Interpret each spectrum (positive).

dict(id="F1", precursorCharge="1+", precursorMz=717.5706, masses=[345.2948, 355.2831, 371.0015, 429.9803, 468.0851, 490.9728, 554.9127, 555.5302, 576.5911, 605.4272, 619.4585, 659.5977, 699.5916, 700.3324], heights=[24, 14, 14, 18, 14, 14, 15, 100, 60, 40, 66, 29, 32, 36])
Ion formula probably C40H78NO9+. What was isolated is the M+1 isotope of that ion. Retention time: 2911 s. Energy setting: 35.

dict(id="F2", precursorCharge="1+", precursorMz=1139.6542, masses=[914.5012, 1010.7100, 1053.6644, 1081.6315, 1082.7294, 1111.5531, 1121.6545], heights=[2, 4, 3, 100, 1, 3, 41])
[M+K]+ of C60H92N8O11; a weak lead is Aureobasidin A, CCC(C)C1NC(=O)C2CCCN2C(=O)C(Cc2ccccc2)N(C)C(=O)C(Cc2ccccc2)NC(=O)C(C(C)C)N(C)C(=O)C(C(C)CC)OC(=O)C(C(C)(C)O)N(C)C(=O)C(CC(C)C)NC(=O)C(C(C)C)N(C)C1=O or something close to it. Another ion of the same compound would help confirm this. Retention time: 2915 s. Energy setting: 35.
Fragment ions: 1010.7100 C59H92N7O7+

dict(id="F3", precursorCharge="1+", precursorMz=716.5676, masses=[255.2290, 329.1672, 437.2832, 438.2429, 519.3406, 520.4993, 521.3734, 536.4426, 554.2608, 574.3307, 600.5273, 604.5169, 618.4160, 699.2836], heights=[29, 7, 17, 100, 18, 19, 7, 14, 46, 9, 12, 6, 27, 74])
Ion formula probably C40H78NO9+. A better scan would help confirm this. Much of the strong signal is not assigned to this ion. Retention time: 2914 s. Energy setting: 35.

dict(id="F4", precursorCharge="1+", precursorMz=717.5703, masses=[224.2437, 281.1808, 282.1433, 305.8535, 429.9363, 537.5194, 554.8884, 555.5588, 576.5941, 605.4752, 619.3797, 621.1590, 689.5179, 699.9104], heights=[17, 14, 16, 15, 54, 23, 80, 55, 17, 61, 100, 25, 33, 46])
Ion formula probably C40H78NO9+. What was isolated is the M+1 isotope of that ion. Retention time: 2913 s. Energy setting: 35.

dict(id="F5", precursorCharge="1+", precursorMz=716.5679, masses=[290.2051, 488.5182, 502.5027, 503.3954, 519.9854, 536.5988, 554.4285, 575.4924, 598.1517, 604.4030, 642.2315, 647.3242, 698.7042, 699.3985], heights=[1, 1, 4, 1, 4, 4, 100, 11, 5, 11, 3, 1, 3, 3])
Ion formula probably C40H78NO9+. A better scan would help confirm this. Retention time: 2905 s. Energy setting: 35.
Fragment ions: 554.4285 C28H60NO9+; 575.4924 C33H67O7+

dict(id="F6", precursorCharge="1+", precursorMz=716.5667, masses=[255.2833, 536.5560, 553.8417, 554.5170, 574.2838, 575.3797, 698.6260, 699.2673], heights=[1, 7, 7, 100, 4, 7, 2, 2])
Ion formula probably C40H78NO9+. A better scan would help confirm this. Retention time: 2907 s. Energy setting: 35.
Fragment ions: 554.5170 C34H68NO4+

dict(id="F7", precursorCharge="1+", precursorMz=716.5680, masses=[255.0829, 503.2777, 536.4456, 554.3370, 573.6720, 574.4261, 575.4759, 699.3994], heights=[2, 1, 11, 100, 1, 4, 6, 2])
Ion formula probably C40H78NO9+. A better scan would help confirm this. Much of the strong signal is not assigned to this ion. Retention time: 2909 s. Energy setting: 35.

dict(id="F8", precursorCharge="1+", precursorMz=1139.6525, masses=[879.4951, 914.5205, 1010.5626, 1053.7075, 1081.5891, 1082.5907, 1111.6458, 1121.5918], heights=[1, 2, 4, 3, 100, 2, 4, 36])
[M+K]+ of C60H92N8O11; probably Aureobasidin A, CCC(C)C1NC(=O)C2CCCN2C(=O)C(Cc2ccccc2)N(C)C(=O)C(Cc2ccccc2)NC(=O)C(C(C)C)N(C)C(=O)C(C(C)CC)OC(=O)C(C(C)(C)O)N(C)C(=O)C(CC(C)C)NC(=O)C(C(C)C)N(C)C1=O or a near isomer. Another ion of the same compound would help confirm this. Retention time: 2906 s. Energy setting: 35.

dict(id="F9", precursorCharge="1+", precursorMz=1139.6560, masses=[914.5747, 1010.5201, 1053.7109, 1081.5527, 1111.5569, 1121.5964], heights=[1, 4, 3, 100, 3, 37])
Ion formula probably C60H92KN8O11+. Another ion of the same compound would help confirm this. Much of the strong signal is not assigned to this ion. Retention time: 2911 s. Energy setting: 35.

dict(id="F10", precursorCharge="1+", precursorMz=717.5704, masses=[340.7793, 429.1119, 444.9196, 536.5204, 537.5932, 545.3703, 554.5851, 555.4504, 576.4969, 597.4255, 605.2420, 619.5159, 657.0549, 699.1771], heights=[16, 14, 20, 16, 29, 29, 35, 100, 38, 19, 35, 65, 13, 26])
Tentatively the lipid HexCer 34:1;O3 (C40H77NO9, [M+H]+). What was isolated is the M+1 isotope of that ion. Retention time: 2906 s. Energy setting: 35.

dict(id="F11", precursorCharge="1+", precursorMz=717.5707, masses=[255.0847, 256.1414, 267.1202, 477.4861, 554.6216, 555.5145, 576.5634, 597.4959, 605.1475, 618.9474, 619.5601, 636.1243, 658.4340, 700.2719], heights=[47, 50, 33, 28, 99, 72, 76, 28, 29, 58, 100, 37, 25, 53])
Ion formula probably C40H78NO9+. What was isolated is the M+1 isotope of that ion. Retention time: 2909 s. Energy setting: 35.

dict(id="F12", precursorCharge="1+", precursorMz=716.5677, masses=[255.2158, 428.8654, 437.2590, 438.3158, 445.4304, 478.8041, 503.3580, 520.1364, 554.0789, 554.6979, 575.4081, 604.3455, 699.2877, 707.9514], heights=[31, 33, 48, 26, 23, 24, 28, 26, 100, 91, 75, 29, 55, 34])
Ion formula probably C40H78NO9+. A better scan would help confirm this. Much of the strong signal is not assigned to this ion. Retention time: 2912 s. Energy setting: 35.

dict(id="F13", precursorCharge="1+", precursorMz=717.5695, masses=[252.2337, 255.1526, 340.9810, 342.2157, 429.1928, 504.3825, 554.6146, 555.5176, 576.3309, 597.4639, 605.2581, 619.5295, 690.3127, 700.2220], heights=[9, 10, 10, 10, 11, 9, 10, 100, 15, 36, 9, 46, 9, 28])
Tentatively the lipid HexCer 34:1;O3 (C40H77NO9, [M+H]+). What was isolated is the M+1 isotope of that ion. Retention time: 2907 s. Energy setting: 35.

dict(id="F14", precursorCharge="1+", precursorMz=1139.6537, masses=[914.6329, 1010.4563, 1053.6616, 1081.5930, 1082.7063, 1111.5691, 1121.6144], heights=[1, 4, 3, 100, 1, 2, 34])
[M+K]+ of C60H92N8O11; probably Aureobasidin A, CCC(C)C1NC(=O)C2CCCN2C(=O)C(Cc2ccccc2)N(C)C(=O)C(Cc2ccccc2)NC(=O)C(C(C)C)N(C)C(=O)C(C(C)CC)OC(=O)C(C(C)(C)O)N(C)C(=O)C(CC(C)C)NC(=O)C(C(C)C)N(C)C1=O or a near isomer. Another ion of the same compound would help confirm this. Retention time: 2908 s. Energy setting: 35.
Fragment ions: 1081.5930 C58H86KN6O11+ (loss of C2H6N2)

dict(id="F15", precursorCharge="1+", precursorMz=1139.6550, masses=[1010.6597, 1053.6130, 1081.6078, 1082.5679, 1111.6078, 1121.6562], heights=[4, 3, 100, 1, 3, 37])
[M+K]+ of C60H92N8O11; probably Aureobasidin A, CCC(C)C1NC(=O)C2CCCN2C(=O)C(Cc2ccccc2)N(C)C(=O)C(Cc2ccccc2)NC(=O)C(C(C)C)N(C)C(=O)C(C(C)CC)OC(=O)C(C(C)(C)O)N(C)C(=O)C(CC(C)C)NC(=O)C(C(C)C)N(C)C1=O or a near isomer. Another ion of the same compound would help confirm this. Retention time: 2913 s. Energy setting: 35.

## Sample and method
Organism listed for the study: Brassica oleracea var. capitata
Acquired on: LTQ-FT (Thermo Fisher Scientific)
Sample: tissue: leaf; organism: Brassica oleracea var. capitata; cultivar: Kanroku
Dataset: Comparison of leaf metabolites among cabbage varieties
